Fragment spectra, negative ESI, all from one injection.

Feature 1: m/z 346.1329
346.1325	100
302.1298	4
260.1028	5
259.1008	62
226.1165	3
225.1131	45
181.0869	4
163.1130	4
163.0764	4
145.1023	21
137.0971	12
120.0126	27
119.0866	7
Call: Ranked ion formulas (unconfirmed): C15H24NO6S- 0.66. The first would be C15H25NO6S as [M-H]-. Assuming C15H24NO6S-: peaks explained: 259.1008 C12H19O4S-, 225.1131 C12H17O4-, 181.0869 C10H13O3-, 163.1130 C11H15O-, 163.0764 C10H11O2-, 145.1023 C11H13-, 137.0971 C9H13O-, 120.0126 C3H6NO2S-, 119.0866 C9H11-. Energy setting: 27.5.

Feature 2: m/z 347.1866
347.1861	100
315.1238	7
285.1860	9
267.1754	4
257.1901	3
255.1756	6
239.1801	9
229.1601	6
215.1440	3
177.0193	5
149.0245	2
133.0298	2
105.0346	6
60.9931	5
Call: C20H27O5-; most likely C20H28O5 as [M-H]-. No structure assigned. Confidence 0.99. Energy setting: 27.5.
Ranked candidates for C20H28O5 [M-H]-: 6-Hydroxysordaricin, CC(C)C1=CC2CC3(C=O)C4CC(O)C(C)C4CC2(CO)C13C(=O)O: 0.08; Gibberellin A14, C=C1CC23CC1CCC2C1(C)CCC(O)C(C)(C(=O)O)C1C3C(=O)O: 0.04; not listed: 0.88
Assigned peaks: m/z 60.9931 CHO3-; m/z 105.0346 C7H5O-; m/z 133.0298 C8H5O2-; m/z 149.0245 C8H5O3- loss of C12H22O2; m/z 177.0193 C9H5O4- loss of C11H22O; m/z 215.1440 C15H19O- loss of C5H8O4; m/z 229.1601 C16H21O- loss of C4H6O4; m/z 255.1756 C18H23O- loss of C2H4O4; m/z 267.1754 C19H23O- loss of CH4O4; m/z 285.1860 C19H25O2- loss of CH2O3; m/z 347.1861 precursor

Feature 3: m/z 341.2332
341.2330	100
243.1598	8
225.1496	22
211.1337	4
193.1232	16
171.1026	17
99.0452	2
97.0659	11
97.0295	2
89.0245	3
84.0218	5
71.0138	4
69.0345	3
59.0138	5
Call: A weak lead: FA 18:2;O3 methyl ester, C19H34O5, [M-H]-. Confidence 0.57. Energy setting: 27.5.
Assigned peaks: m/z 59.0138 C2H3O2-; m/z 69.0345 C4H5O-; m/z 71.0138 C3H3O2-; m/z 89.0245 C3H5O3-; m/z 97.0295 C5H5O2-; m/z 97.0659 C6H9O-; m/z 99.0452 C5H7O2-; m/z 171.1026 C9H15O3- loss of C10H18O2; m/z 193.1232 C12H17O2- loss of C7H16O3; m/z 211.1337 C12H19O3- loss of C7H14O2; m/z 225.1496 C13H21O3- loss of C6H12O2; m/z 243.1598 C13H23O4- loss of C6H10O; m/z 341.2330 precursor

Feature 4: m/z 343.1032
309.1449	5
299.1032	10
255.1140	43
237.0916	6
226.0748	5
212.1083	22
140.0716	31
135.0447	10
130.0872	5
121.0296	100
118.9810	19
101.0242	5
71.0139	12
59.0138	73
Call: C15H19O9-; most likely C15H20O9 as [M-H]-. No structure assigned. Confidence 0.82. Energy setting: 27.5.
Assigned peaks: m/z 59.0138 C2H3O2-; m/z 71.0139 C3H3O2-; m/z 101.0242 C4H5O3-; m/z 121.0296 C7H5O2-; m/z 135.0447 C8H7O2-

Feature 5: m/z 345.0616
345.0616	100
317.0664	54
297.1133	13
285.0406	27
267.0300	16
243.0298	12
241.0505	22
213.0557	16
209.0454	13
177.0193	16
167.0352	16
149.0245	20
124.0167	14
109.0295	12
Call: Composition C17H13O8-; not identified further. Confidence 1.00. Energy setting: 27.5.
Assigned peaks: m/z 109.0295 C6H5O2-; m/z 124.0167 C6H4O3-•; m/z 149.0245 C8H5O3- loss of C9H8O5; m/z 167.0352 C8H7O4- loss of C9H6O4; m/z 177.0193 C9H5O4- loss of C8H8O4; m/z 209.0454 C10H9O5- loss of C7H4O3; m/z 213.0557 C13H9O3- loss of C4H4O5; m/z 241.0505 C14H9O4- loss of C3H4O4; m/z 243.0298 C13H7O5- loss of C4H6O3; m/z 285.0406 C15H9O6- loss of C2H4O2; m/z 345.0616 precursor

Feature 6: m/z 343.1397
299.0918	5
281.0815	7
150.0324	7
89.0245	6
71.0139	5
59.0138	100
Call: C16H23O8-; most likely C16H24O8 as [M-H]-. No structure assigned. Confidence 0.89. Energy setting: 27.5.
Assigned peaks: m/z 59.0138 C2H3O2-; m/z 71.0139 C3H3O2-; m/z 89.0245 C3H5O3-

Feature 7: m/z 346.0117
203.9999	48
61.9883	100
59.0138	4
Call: Not annotated. Energy setting: 27.5.

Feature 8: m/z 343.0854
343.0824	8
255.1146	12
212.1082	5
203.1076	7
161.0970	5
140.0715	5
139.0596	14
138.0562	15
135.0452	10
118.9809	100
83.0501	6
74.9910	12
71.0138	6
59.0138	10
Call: Ranked ion formulas (unconfirmed): C15H19O7S- 0.22. Fragments with one fitting formula: 138.0562 C7H8NO2-, 83.0501 C5H7O-, 71.0138 C3H3O2-, 59.0138 C2H3O2-. Energy setting: 27.5.

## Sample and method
Source given for the study: Adiantum capillus-veneris
Acquired on: Q Exactive
Title: Reference metabolome of Adiantum capillus-veneris, several tissues, redundant spectra removed
